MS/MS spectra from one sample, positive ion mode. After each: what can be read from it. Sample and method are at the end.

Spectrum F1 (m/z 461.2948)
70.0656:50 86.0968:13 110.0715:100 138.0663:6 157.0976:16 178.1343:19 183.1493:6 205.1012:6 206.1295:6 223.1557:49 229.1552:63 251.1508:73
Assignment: Not annotated. tR 254 s.

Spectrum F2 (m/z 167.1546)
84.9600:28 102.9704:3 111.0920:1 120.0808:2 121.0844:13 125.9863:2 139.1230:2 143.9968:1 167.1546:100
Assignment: Tentative composition C10H19N2+. This spectrum alone may not be enough to confirm it. tR 88 s.

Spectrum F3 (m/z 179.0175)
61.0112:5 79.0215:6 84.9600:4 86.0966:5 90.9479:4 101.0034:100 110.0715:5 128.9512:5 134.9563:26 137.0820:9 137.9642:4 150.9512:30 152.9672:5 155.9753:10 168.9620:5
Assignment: Tentative composition C4H12NaO2S2+. tR 55 s.
Assigned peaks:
  61.0112 C2H5S+ (loss of C2H7NaO2S)
  79.0215 C2H7OS+ (loss of C2H5NaOS)
  101.0034 C2H6NaOS+ (loss of C2H6OS)

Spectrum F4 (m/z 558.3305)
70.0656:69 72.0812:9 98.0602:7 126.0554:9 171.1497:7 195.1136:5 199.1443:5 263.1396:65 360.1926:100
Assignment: [M+H]+ of C29H43N5O6; probably CC(C)C(N)C(=O)NC(C(=O)N1CCCC1C(=O)N1CCCC1C(=O)NC(Cc1ccccc1)C(=O)O)C(C)C or a near isomer. Likely class: Polypeptides. tR 318 s.
Chance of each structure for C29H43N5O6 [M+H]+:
  77% CC(C)C(N)C(=O)NC(C(=O)N1CCCC1C(=O)N1CCCC1C(=O)NC(Cc1ccccc1)C(=O)O)C(C)C
  23% other
Assigned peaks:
  70.0656 C4H8N+
  72.0812 C4H10N+
  98.0602 C5H8NO+
  126.0554 C6H8NO2+
  171.1497 C9H19N2O+
  195.1136 C10H15N2O2+
  199.1443 C10H19N2O2+
  263.1396 C14H19N2O3+
  360.1926 C19H26N3O4+ (loss of C10H18N2O2)

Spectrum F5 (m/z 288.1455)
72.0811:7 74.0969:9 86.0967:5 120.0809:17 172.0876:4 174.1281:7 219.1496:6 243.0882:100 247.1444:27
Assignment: Mass differences fit C2H7N to 243.0882. tR 359 s.

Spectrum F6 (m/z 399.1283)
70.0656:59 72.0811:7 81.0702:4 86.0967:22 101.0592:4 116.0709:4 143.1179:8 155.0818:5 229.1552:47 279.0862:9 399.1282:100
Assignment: [M+Na]+ of C17H20N4O6, probably Riboflavin, Cc1cc2nc3c(=O)[nH]c(=O)nc-3n(CC(O)C(O)C(O)CO)c2cc1C. Likely class: Pteridines and derivatives. tR 276 s.
Chance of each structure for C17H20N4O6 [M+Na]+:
  88% Riboflavin, Cc1cc2nc3c(=O)[nH]c(=O)nc-3n(CC(O)C(O)C(O)CO)c2cc1C
  12% other
Assigned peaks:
  70.0656 C4H8N+
  72.0811 C4H10N+
  81.0702 C6H9+
  86.0967 C5H12N+
  101.0592 C5H9O2+
  116.0709 C5H10NO2+
  143.1179 C7H15N2O+
  155.0818 C7H11N2O2+
  399.1282 precursor

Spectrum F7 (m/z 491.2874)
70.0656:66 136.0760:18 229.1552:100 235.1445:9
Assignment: Tentative composition C25H39N4O6+. tR 272 s.
Assigned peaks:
  70.0656 C4H8N+
  136.0760 C8H10NO+
  229.1552 C11H21N2O3+
  235.1445 C13H19N2O2+

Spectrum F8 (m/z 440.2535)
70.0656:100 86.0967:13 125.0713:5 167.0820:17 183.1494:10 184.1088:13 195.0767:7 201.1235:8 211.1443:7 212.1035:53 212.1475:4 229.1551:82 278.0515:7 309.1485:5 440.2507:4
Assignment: Not annotated. tR 306 s.

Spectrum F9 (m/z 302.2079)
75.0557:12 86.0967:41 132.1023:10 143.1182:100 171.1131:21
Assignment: Tentatively Gly-Leu-Ile, CCC(C)C(NC(=O)C(CC(C)C)NC(=O)CN)C(=O)O or a related isomer (C14H27N3O4, [M+H]+). tR 230 s.
Chance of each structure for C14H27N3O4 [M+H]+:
  17% Gly-Ile-Ile, CCC(C)C(NC(=O)C(NC(=O)CN)C(C)CC)C(=O)O
  5% Gly-Leu-Ile, CCC(C)C(NC(=O)C(CC(C)C)NC(=O)CN)C(=O)O
  4% Gly-Ile-Leu, CCC(C)C(NC(=O)CN)C(=O)NC(CC(C)C)C(=O)O
  74% other
Assigned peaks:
  75.0557 C2H7N2O+
  86.0967 C5H12N+
  132.1023 C6H14NO2+ (loss of C8H14N2O2)
  143.1182 C7H15N2O+ (loss of C7H13NO3)
  171.1131 C8H15N2O2+ (loss of C6H13NO2)

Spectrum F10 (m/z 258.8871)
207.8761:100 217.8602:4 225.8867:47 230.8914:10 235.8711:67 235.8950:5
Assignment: Reads as iron adduct ion (Fe2C4H5NO5+). tR 37 s.

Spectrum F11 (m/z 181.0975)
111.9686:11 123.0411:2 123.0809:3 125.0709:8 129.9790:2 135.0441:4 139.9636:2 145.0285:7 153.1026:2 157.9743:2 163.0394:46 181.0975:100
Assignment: Ion formula C9H13N2O2+; adduct and structure open. Possibly formed in the source. tR 235 s.

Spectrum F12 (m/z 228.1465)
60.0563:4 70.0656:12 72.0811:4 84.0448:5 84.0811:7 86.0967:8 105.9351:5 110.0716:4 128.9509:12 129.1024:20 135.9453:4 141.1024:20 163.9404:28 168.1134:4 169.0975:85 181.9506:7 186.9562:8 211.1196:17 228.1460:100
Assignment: Ion C9H18N5O2+, likely [M+H]+ of C9H17N5O2; structure open. Likely class: Carboxylic acids and derivatives. tR 45 s.
Chance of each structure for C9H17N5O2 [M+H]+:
  13% CC1NC(=O)C(CCCNC(=N)N)NC1=O (in silico)
  87% other
Assigned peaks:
  70.0656 C4H8N+ (loss of C5H10N4O2)
  72.0811 C4H10N+ (loss of C5H8N4O2)
  84.0448 C4H6NO+ (loss of C5H12N4O)
  84.0811 C5H10N+ (loss of C4H8N4O2)
  86.0967 C5H12N+ (loss of C4H6N4O2)
  110.0716 C5H8N3+ (loss of C4H10N2O2)
  129.1024 C6H13N2O+ (loss of C3H5N3O)
  141.1024 C7H13N2O+ (loss of C2H5N3O)
  168.1134 C8H14N3O+ (loss of CH4N2O)
  169.0975 C8H13N2O2+ (loss of CH5N3)
  211.1196 C9H15N4O2+ (loss of NH3)
  228.1460 precursor

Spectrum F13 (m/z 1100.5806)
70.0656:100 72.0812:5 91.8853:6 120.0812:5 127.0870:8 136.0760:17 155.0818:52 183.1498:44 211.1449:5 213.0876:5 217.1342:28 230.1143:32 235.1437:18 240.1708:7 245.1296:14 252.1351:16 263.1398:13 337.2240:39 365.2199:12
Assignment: Tentatively CCC(C)C(NC(=O)C1CCCN1C(=O)CNC(=O)C1CCCN1C(=O)C(Cc1ccccc1)NC(=O)C1CCCN1C(=O)C(Cc1ccc(O)cc1)NC(=O)C(N)C(C)C)C(=O)N1CCCC1C(=O)NC(CC(N)=O)C(=O)O or a related isomer (C55H77N11O13, [M+H]+). Likely class: Carboxylic acids and derivatives. tR 367 s.
Chance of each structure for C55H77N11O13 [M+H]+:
  56% CCC(C)C(NC(=O)C1CCCN1C(=O)CNC(=O)C1CCCN1C(=O)C(Cc1ccccc1)NC(=O)C1CCCN1C(=O)C(Cc1ccc(O)cc1)NC(=O)C(N)C(C)C)C(=O)N1CCCC1C(=O)NC(CC(N)=O)C(=O)O
  44% other
Assigned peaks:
  70.0656 C4H8N+
  72.0812 C4H10N+
  120.0812 C8H10N+
  127.0870 C6H11N2O+
  136.0760 C8H10NO+
  155.0818 C7H11N2O2+
  183.1498 C10H19N2O+
  211.1449 C11H19N2O2+
  213.0876 C9H13N2O4+
  217.1342 C13H17N2O+
  230.1143 C9H16N3O4+
  235.1437 C13H19N2O2+
  240.1708 C12H22N3O2+
  245.1296 C14H17N2O2+
  252.1351 C12H18N3O3+
  263.1398 C14H19N2O3+
  337.2240 C17H29N4O3+

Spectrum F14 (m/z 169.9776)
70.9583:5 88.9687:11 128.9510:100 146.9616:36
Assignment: Reads as inorganic or metal-containing ion. tR 40 s.

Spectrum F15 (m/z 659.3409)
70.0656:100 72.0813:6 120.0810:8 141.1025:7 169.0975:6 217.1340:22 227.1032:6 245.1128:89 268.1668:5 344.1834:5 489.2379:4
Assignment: Tentatively CC(NC(=O)C(N)C(C)C)C(=O)N1CCCC1C(=O)NC(Cc1ccccc1)C(=O)N1CCCC1C(=O)NC(CCC(=O)O)C(=O)O or a related isomer (C32H46N6O9, [M+H]+). Likely class: Carboxylic acids and derivatives. tR 49 s.
Chance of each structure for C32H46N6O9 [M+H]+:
  43% CC(NC(=O)C(N)C(C)C)C(=O)N1CCCC1C(=O)NC(Cc1ccccc1)C(=O)N1CCCC1C(=O)NC(CCC(=O)O)C(=O)O
  57% other
Assigned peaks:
  70.0656 C4H8N+
  72.0813 C4H10N+
  120.0810 C8H10N+
  141.1025 C7H13N2O+
  169.0975 C8H13N2O2+
  217.1340 C13H17N2O+
  227.1032 C10H15N2O4+
  268.1668 C13H22N3O3+

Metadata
Acquired on: Q Exactive
Study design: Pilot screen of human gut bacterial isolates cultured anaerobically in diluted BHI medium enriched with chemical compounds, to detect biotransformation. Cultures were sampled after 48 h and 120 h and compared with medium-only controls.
This injection: time: 48 h; setting: anaerobic culture; run type: medium control; medium: diluted BHI (5x) with added chemical compounds; extract: methanol-water (1:1); method: C18 reverse phase, positive mode, Q Exactive
Study: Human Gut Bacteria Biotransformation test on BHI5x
